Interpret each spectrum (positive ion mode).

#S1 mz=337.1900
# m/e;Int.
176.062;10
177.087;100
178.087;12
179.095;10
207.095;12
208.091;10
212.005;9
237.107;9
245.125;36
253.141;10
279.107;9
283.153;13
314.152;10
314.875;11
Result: Tentative composition C21H25N2O2+. Much of the strong signal is not assigned to this ion. RT 5.2 min.

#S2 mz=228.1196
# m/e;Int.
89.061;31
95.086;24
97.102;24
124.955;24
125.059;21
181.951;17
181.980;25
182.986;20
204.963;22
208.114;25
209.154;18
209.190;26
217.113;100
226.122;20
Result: Mass differences fit HF to 208.114. Low-mass fragments fit 89.061 C4H9O2+. Often a marker: 89.061 (polyethylene glycol unit); isomers are possible. No confident formula. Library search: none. RT 4.9 min.

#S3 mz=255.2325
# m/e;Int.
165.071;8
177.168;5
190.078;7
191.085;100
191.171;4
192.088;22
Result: Tentative composition C16H31O2+. This scan alone may not settle the call. Much of the strong signal is not assigned to this ion. RT 5.7 min.

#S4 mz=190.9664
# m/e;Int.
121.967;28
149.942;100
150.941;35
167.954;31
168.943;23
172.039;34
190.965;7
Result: Reads as inorganic or metal-containing ion. Estimated probability 0.80. RT 5.1 min.

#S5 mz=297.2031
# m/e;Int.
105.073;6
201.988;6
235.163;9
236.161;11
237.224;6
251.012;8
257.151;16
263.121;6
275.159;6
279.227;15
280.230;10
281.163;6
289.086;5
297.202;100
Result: Composition C15H30NaO4+; not identified further. This ion alone may not settle the call. RT 5.8 min.

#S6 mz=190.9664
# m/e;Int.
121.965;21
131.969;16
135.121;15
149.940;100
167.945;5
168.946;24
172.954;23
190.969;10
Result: Tentative composition C7H5Cl2O2+. Much of the strong signal is not assigned to this ion. RT 5.6 min.

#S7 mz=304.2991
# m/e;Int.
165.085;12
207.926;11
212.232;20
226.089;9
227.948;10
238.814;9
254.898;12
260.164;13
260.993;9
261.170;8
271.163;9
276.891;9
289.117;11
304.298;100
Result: Tentative composition C21H38N+. RT 5.5 min.

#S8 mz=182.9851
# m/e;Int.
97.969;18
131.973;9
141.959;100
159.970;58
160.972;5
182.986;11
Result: Reads as inorganic or metal-containing ion. Estimated probability 0.80. RT 5.4 min.

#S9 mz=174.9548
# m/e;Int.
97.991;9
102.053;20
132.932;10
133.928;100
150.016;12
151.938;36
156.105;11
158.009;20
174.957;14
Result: Reads as inorganic or metal-containing ion. This scan alone may not settle the call. Estimated probability 0.78. RT 5.5 min.

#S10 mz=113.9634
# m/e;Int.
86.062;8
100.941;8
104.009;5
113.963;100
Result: Tentative composition CH3NNaP2+. This ion alone may not settle the call. RT 4.8 min.

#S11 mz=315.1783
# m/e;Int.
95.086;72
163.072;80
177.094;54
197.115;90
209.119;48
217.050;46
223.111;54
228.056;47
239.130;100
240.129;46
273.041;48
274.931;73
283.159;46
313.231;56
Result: Tentative composition C14H28NaO6+. Much of the strong signal is not assigned to this ion. RT 5.0 min.

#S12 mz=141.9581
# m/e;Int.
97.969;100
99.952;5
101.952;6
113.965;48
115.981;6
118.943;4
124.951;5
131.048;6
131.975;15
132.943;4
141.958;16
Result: Reads as inorganic or metal-containing ion. Estimated probability 0.80. RT 4.7 min.

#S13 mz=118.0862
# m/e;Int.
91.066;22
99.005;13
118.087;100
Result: Tentative composition C5H12NO2+. This scan alone may not settle the call. RT 5.3 min.

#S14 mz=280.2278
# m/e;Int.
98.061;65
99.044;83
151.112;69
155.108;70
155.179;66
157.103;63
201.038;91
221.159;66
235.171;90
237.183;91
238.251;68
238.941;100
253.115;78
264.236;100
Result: Tentative composition C17H30NO2+. RT 5.8 min.

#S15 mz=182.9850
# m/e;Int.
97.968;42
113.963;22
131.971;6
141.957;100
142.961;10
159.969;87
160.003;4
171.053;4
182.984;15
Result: Reads as inorganic or metal-containing ion. Estimated probability 0.80. RT 4.8 min.

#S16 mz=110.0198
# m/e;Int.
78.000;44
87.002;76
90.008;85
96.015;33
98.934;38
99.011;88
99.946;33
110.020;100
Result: Reads as magnesium adduct ion (MgC2H7O2Na+). This scan alone may not settle the call. Estimated probability 0.80. RT 5.6 min.

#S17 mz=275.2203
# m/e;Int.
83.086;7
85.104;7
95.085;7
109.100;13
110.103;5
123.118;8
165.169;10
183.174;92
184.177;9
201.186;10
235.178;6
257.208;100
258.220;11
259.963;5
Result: Composition C15H31O4+; not identified further. Likely class: Glycerolipids. This scan alone may not settle the call. Estimated probability 0.98. RT 5.8 min.
Fragment ions: m/z 83.086 C6H11+ (C9H20O4 lost); m/z 95.085 C7H11+ (C8H20O4 lost); m/z 109.100 C8H13+ (C7H18O4 lost); m/z 123.118 C9H15+ (C6H16O4 lost); m/z 183.174 C12H23O+ (C3H8O3 lost)

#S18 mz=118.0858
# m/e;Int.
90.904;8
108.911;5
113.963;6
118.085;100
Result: Tentative composition C5H12NO2+. RT 4.8 min.

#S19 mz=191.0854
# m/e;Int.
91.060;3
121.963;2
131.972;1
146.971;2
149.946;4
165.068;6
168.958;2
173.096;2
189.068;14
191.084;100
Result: Composition C15H11+; not identified further. This scan alone may not settle the call. RT 5.7 min.

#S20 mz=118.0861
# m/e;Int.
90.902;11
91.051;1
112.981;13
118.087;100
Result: Composition C5H12NO2+; not identified further. RT 5.3 min.

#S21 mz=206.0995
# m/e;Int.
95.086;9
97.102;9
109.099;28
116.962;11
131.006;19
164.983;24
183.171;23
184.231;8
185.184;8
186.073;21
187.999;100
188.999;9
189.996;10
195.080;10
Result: Low-mass fragments fit 95.086 C7H11+. No confident formula. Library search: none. RT 5.8 min.

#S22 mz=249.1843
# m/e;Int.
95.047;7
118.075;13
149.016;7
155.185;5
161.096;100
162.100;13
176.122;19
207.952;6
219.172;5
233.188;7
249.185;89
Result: C16H25O2+; most likely C16H24O2 as [M+H]+. No structure assigned. This scan alone may not settle the call. Estimated probability 0.72. RT 5.7 min.
Fragment ions: m/z 161.096 C11H13O+ (C5H12O lost); m/z 249.185 C16H25O2+ precursor

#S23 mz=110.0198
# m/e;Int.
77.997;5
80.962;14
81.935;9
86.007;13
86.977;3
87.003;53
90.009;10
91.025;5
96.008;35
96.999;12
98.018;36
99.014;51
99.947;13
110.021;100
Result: Reads as magnesium adduct ion (MgC2H7O2Na+). This scan alone may not settle the call. Estimated probability 0.74. RT 5.0 min.

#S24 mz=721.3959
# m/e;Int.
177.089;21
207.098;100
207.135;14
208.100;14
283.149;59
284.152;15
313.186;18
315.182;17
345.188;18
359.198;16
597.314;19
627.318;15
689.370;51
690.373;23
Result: Tentative composition C43H53N4O6+. Estimated probability 0.84. RT 4.9 min.
Fragment ions: m/z 177.089 C9H11N3O+•; m/z 207.098 C7H15N2O5+; m/z 207.135 C8H19N2O4+; m/z 283.149 C22H19+; m/z 313.186 C14H25N4O4+; m/z 345.188 C15H27N3O6+•; m/z 597.314 C40H41N2O3+ (C3H12N2O3 lost); m/z 689.370 C42H49N4O5+ (CH4O lost)
Chance of each structure for C43H52N4O6 [M+H]+: CCC1CC2CN3CCc4c([nH]c5c(-c6c(OC)ccc7c8c([nH]c67)C6(C(=O)OC)CC7CC(CC)C6N(CC8)C7)c(O)ccc45)C(C(=O)OC)(C2)C13, p=20%; COC(=O)C1=C2Nc3ccccc3C23CCN2C(O)C4(CC5CC67CCOC6CCN6CCC(C5N(c5ccccc5OC)C4)C67)C4OCCC4(C1)C23, p=4%; other, p=76%

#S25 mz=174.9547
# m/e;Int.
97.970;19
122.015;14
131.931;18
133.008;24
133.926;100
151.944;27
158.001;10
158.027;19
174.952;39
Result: Reads as inorganic or metal-containing ion. This scan alone may not settle the call. Estimated probability 0.67. RT 4.9 min.

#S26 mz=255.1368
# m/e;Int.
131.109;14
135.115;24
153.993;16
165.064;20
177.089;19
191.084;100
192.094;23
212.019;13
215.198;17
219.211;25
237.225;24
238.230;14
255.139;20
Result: Tentative composition C17H19O2+. This scan alone may not settle the call. RT 5.8 min.

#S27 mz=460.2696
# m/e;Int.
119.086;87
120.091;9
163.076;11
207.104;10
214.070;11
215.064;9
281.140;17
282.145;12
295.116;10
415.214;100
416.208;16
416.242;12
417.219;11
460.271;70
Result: Tentative composition C27H34N5O2+. This scan alone may not settle the call. Estimated probability 0.75. RT 5.2 min.
Fragment ions: m/z 119.086 C9H11+; m/z 163.076 C10H11O2+; m/z 281.140 C16H17N4O+ (C11H17NO lost); m/z 415.214 C25H27N4O2+ (C2H7N lost); m/z 416.208 C24H26N5O2+ (C3H8 lost); m/z 416.242 C25H30N5O+ (C2H4O lost); m/z 460.271 C27H34N5O2+ precursor

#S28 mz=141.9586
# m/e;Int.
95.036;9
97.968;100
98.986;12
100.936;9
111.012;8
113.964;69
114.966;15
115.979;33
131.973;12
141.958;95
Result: Reads as inorganic or metal-containing ion. Estimated probability 0.80. RT 5.3 min.

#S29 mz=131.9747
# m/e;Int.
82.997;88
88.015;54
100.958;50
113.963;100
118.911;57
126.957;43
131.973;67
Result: Reads as inorganic or metal-containing ion. This scan alone may not settle the call. Estimated probability 0.57. RT 5.1 min.

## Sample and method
Species: Homo sapiens
Acquired on: maXis
Material: saliva
Method: C18 reverse phase, ESI positive, maXis
Dentition stage: Mixed
Clinical group: severe dental caries
Extract: methanol-water (4:1)
Dataset: Children Saliva
MassIVE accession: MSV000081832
